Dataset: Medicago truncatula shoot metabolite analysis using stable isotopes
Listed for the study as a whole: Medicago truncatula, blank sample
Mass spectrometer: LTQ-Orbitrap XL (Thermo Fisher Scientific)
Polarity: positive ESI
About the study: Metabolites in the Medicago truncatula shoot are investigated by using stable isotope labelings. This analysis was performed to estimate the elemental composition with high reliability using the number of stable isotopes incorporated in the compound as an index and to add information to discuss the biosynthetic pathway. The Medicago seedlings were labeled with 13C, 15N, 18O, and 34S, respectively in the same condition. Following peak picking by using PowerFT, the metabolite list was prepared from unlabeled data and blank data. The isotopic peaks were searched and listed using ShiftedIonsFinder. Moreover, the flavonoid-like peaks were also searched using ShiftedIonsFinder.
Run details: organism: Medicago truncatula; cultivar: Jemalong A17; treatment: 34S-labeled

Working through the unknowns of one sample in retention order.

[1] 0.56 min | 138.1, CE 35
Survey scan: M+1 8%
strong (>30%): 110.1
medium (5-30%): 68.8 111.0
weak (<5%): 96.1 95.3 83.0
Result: Best ion formula, uncertain: C6H8N3O+. This spectrum alone may not be enough to confirm it.

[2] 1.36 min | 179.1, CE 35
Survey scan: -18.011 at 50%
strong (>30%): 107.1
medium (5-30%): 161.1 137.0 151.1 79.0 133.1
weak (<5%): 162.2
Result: Best ion formula, uncertain: C10H11O3+. This spectrum alone may not be enough to confirm it.

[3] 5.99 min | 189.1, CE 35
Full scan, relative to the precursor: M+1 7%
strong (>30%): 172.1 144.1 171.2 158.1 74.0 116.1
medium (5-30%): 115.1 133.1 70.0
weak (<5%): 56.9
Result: Best ion formula, uncertain: C7H17N4O2+. This spectrum alone may not be enough to confirm it.

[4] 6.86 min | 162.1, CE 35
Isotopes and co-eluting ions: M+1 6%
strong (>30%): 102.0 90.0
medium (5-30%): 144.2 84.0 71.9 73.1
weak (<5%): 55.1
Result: Best ion formula, uncertain: C7H16NO3+. This spectrum alone may not be enough to confirm it.

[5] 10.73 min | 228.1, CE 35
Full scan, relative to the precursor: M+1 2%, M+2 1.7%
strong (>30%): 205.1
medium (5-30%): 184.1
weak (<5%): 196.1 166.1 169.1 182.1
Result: Reads as multiply charged ion. Another ion of the same compound would help confirm this. Estimated probability 0.90.

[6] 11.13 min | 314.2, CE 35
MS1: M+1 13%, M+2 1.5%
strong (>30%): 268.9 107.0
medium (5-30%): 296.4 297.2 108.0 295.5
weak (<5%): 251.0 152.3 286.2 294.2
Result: Best ion formula, uncertain: C12H28NO8+. This spectrum alone may not be enough to confirm it.

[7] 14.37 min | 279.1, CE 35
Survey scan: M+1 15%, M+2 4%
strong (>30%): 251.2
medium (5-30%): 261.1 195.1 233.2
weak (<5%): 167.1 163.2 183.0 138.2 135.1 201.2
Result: Best ion formula, uncertain: C18H16OP+. This spectrum alone may not be enough to confirm it.

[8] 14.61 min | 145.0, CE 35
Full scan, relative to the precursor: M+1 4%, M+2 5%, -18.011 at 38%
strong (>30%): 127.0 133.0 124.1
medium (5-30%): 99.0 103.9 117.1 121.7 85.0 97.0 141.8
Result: Best ion formula, uncertain: C6H9O4+. This spectrum alone may not be enough to confirm it.
